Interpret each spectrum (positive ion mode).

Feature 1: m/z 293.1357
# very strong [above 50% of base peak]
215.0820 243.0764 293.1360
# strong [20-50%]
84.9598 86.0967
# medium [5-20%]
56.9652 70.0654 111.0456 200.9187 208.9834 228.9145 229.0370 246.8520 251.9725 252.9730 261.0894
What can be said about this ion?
Small ions: 86.0967 C5H12N+, 70.0654 C4H8N+. Commonly read as 86.0967 (leucine or isoleucine immonium), though other structures fit. Formula: undetermined. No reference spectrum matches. RT 2.8 min.

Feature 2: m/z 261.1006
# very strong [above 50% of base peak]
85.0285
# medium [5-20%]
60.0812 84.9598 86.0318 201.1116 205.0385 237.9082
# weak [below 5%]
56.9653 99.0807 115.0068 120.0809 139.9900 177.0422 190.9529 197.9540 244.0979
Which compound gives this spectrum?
Precursor loses C4H8 to 205.0385. Small ions: 85.0285 C4H5O2+, 60.0812 C3H10N+. Commonly read as 85.0285 (the acylcarnitine marker), though other structures fit. Formula: undetermined. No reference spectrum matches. RT 2.8 min.

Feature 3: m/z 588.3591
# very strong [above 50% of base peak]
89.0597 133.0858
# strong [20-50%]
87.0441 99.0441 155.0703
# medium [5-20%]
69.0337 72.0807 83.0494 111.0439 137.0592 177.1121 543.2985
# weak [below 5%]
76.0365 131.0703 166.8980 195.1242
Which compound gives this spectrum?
C26H54NO13+; most likely C26H50O13 as [M+NH4]+. No structure assigned. RT 2.8 min.
Peak formulas, by exact mass: m/z 69.0337 C4H5O+ | m/z 83.0494 C5H7O+ | m/z 87.0441 C4H7O2+ | m/z 89.0597 C4H9O2+ | m/z 99.0441 C5H7O2+ | m/z 111.0439 C6H7O2+ | m/z 131.0703 C6H11O3+ | m/z 133.0858 C6H13O3+ | m/z 137.0592 C8H9O2+ | m/z 155.0703 C8H11O3+ | m/z 177.1121 C8H17O4+

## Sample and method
Organism or sample type: Mus musculus
Instrument: Q Exactive
Preparation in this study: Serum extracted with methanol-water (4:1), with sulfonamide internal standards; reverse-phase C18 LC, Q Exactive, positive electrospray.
Health: healthy
Material: serum
Method: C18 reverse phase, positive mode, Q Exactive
Strain: C57BL/6N
Treatment: control (no sleep deprivation)
Extract: methanol-water (4:1)
Study: ONR Primary - plasma
